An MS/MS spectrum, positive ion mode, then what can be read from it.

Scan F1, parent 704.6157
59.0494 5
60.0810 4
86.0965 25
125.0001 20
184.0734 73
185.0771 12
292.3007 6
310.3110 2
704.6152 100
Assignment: Small ions: 86.0965 C5H12N+, 60.0810 C3H10N+, 59.0494 C3H7O+. Observed at 251 s.

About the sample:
Organism or sample type: Mus musculus
MS platform: Q Exactive
Preparation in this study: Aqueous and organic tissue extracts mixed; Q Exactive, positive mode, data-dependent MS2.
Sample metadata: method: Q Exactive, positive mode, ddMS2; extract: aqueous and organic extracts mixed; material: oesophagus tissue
Dataset: Mice GIMap Oesophagus Positive
Repository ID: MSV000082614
